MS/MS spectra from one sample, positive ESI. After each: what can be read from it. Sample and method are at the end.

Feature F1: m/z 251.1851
57.0336	75 = C3H5O+
59.0493	999 = C3H7O+
67.0542	51 = C5H7+
81.0696	53 = C6H9+
93.0697	61 = C7H9+
105.0698	72 = C8H9+
117.0907	169 = C6H13O2+
147.0803	260
149.0960	143 = C10H13O+
151.0751	155
191.1062	115
193.0857	238
205.1226	99
233.1162	56
Call: Tentatively Tetrapropylene glycol, CC(O)COC(C)COC(C)COC(C)CO (C12H26O5, [M+H]+). Likely class: Organooxygen compounds. Confidence 0.58. tR 4.7 min.
Possible structures for C12H26O5 [M+H]+ (probability): 58% Tetrapropylene glycol, CC(O)COC(C)COC(C)COC(C)CO | 3% CC(O)COC(C)COCC(C)OCC(C)O | 39% none of these

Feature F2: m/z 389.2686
81.0697	195 = C6H9+
95.0854	370 = C7H11+
129.0694	186 = C10H9+
130.0652	430
145.1008	198 = C11H13+
169.1009	192 = C13H13+
211.1481	391 = C16H19+
253.1953	175 = C19H25+
255.1736	262 = C18H23O+
270.1968	318 = C19H26O+•
271.1682	213 = C18H23O2+
335.2366	307 = C24H31O+ (3 H2O lost)
353.2474	999 = C24H33O2+ (2 H2O lost)
371.2577	942 = C24H35O3+ (H2O lost)
Call: [M+H-2H2O]+ of C24H40O6; probably CC(CCC(=O)O)C1CCC2C3C(O)C(O)C4CC(O)CCC4(C)C3CC(O)C12C or a near isomer. Likely class: Steroids and steroid derivatives. Confidence 0.81. tR 4.8 min.
Possible structures (probability): 11% 3beta,7alpha,12alpha-Trihydroxychol-5-en-24-oic Acid, CC(CCC(=O)O)C1CCC2C3C(O)C=C4CC(O)CCC4(C)C3CC(O)C12C as [M+H-H2O]+ | 5% CC(CCC(=O)O)C1CCC2C3C(O)C(O)C4CC(O)CCC4(C)C3CC(O)C12C as [M+H-2H2O]+ | 4% CC(CCC(=O)O)C1CCC2C3C(=O)C(O)C4CC(O)CCC4(C)C3CCC12C as [M+H-H2O]+ | 80% none of these

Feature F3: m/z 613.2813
107.0853	102 = C8H11+
126.0218	591 = C2H8NO3S+
157.1009	101 = C12H13+
159.1163	110 = C12H15+
199.1473	125 = C15H19+
209.1327	165 = C16H17+
213.1634	111 = C16H21+
227.1430	139 = C16H19O+
319.2404	167
337.2516	330
462.2660	999
480.2764	596
498.2871	331
516.2999	121 = C26H46NO7S+ (H3NO3S lost)
Call: Tentatively 3-Sulfocholyltaurine, CC(CCC(=O)NCCS(=O)(=O)O)C1CCC2C3C(O)CC4CC(OS(=O)(=O)O)CCC4(C)C3CC(O)C12C or a related isomer (C26H45NO10S2, [M+NH4]+). Likely class: Steroids and steroid derivatives. Confidence 0.52. tR 4.8 min.
Possible structures for C26H45NO10S2 [M+NH4]+ (probability): 26% 3-Sulfocholyltaurine, CC(CCC(=O)NCCS(=O)(=O)O)C1CCC2C3C(O)CC4CC(OS(=O)(=O)O)CCC4(C)C3CC(O)C12C | 16% CC(CCC(=O)NCCS(=O)(=O)O)C1CCC2C3C(OS(=O)(=O)O)CC4CC(O)CCC4(C)C3CC(O)C12C | 58% none of these

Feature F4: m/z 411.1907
72.0807	47 = C4H10N+
89.0383	59 = C7H5+
89.1073	41 = C4H13N2+
91.0542	61 = C7H7+ benzyl/tropylium
117.0334	196 = C8H5O+
119.0492	109 = C8H7O+ (*C=Cc1ccc(O)cc1)
134.0364	29
145.0283	585 = C9H5O2+
147.0439	537 = C9H7O2+ coumaroyl acylium
149.0594	92 = C9H9O2+
177.0544	999 = C10H9O3+ feruloyl acylium
235.1437	278 = C13H19N2O2+ (*NCCCCNC(=O)C=Cc1ccc(O)cc1)
265.1538	252 = C14H21N2O3+
411.1902	71 = precursor
Call: [M+H]+ of C23H26N2O5, probably COc1cc(C=CC(=O)NCCCCNC(=O)C=Cc2ccc(O)cc2)ccc1O. Likely class: Cinnamic acids and derivatives. Confidence 0.73. tR 4.8 min.
Possible structures for C23H26N2O5 [M+H]+ (probability): 73% COc1cc(C=CC(=O)NCCCCNC(=O)C=Cc2ccc(O)cc2)ccc1O | 4% Coumaroyl feruloylputrescine, COc1cc(C=CC(=O)N(CCCCN)C(=O)C=Cc2ccc(O)cc2)ccc1O | 23% none of these

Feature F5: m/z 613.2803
95.0854	117 = C7H11+
126.0218	622 = C2H8NO3S+
159.1164	129 = C12H15+
199.1472	165 = C15H19+
208.0640	155 = C7H14NO4S+
209.1325	176
213.1631	132 = C16H21+
227.1427	129 = C16H19O+
319.2413	271
337.2523	385
462.2660	999
480.2769	542
498.2866	369
516.2979	151 = C26H46NO7S+ (H3NO3S lost)
Call: Tentatively 3-Sulfocholyltaurine, CC(CCC(=O)NCCS(=O)(=O)O)C1CCC2C3C(O)CC4CC(OS(=O)(=O)O)CCC4(C)C3CC(O)C12C or a related isomer (C26H45NO10S2, [M+NH4]+). Likely class: Steroids and steroid derivatives. Confidence 0.52. tR 4.8 min.
Possible structures for C26H45NO10S2 [M+NH4]+ (probability): 26% 3-Sulfocholyltaurine, CC(CCC(=O)NCCS(=O)(=O)O)C1CCC2C3C(O)CC4CC(OS(=O)(=O)O)CCC4(C)C3CC(O)C12C | 16% CC(CCC(=O)NCCS(=O)(=O)O)C1CCC2C3C(OS(=O)(=O)O)CC4CC(O)CCC4(C)C3CC(O)C12C | 58% none of these

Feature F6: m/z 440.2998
67.0541	110 = C5H7+
81.0696	148 = C6H9+
93.0697	143 = C7H9+
95.0853	102 = C7H11+
105.0697	160 = C8H9+
117.0334	185 = C8H5O+
145.0281	576 = C9H5O2+
177.0543	999 = C10H9O3+
265.1543	301
333.2228	113
351.2318	381 = C24H31O2+ (H11NO4 lost)
369.2420	604 = C24H33O3+ (H9NO3 lost)
387.2516	385 = C24H35O4+ (2 H2O + NH3 lost)
405.2626	109 = C24H37O5+ (H2O + NH3 lost)
Call: Likely formula C24H38O6 ([M+NH4]+, ion C24H42NO6+). Likely class: Steroids and steroid derivatives. A better scan would help confirm this. Confidence 0.88. tR 4.8 min.
Possible structures for C24H38O6 [M+NH4]+ (probability): 12% CC(C=CC(=O)O)C1CCC2C3C(O)C(O)C4CC(O)CCC4(C)C3CC(O)C12C | 4% CC(CCC(=O)O)C1CCC2C3C(O)CC4CC(=O)C(O)CC4(C)C3CC(O)C12C | 4% CC(CCC(=O)O)C1CCC2C3C(O)CC4CC(O)CCC4(C)C3(O)CC(=O)C12C | 3% CC(CCC(=O)O)C1CCC2C3C(O)CC4CC(O)CCC4(C)C3C(O)C(=O)C12C | 3% Monoketocholic acid, CC(CCC(=O)O)C1CCC2C3C(O)CC4CC(O)CC(=O)C4(C)C3CC(O)C12C | 74% none of these

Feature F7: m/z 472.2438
108.0443	70 = C6H6NO+
120.0812	26
124.0753	124 = C7H10NO+
138.0914	56 = C8H12NO+
168.0653	70 = C8H10NO3+
180.1017	999 = C10H14NO2+
303.1700	196 = C17H23N2O3+
347.1201	24
347.1594	309 = C18H23N2O5+
472.2437	88 = precursor
Call: Best ion formula, uncertain: C25H34N3O6+. Another ion of the same compound would help confirm this. Confidence 0.76. tR 4.9 min.

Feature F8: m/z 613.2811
119.0853	102 = C9H11+
126.0218	639 = C2H8NO3S+
145.1011	118 = C11H13+
159.1163	118 = C12H15+
199.1483	142 = C15H19+
209.1324	224
213.1640	131 = C16H21+
227.1424	172 = C16H19O+
319.2412	201
337.2519	375
462.2662	999
480.2767	554
498.2870	382
516.3001	181 = C26H46NO7S+ (H3NO3S lost)
Call: Composition C26H49N2O10S2+; not identified further. Likely class: Steroids and steroid derivatives. Confidence 0.97. tR 4.9 min.

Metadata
Species: Mus musculus
Mass spectrometer: Q Exactive
Study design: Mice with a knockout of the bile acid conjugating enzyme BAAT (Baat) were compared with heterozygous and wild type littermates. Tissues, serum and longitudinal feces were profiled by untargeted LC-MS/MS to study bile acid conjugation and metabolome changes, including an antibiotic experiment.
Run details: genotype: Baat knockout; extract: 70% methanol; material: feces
Project: BAAT knockout mouse metabolome
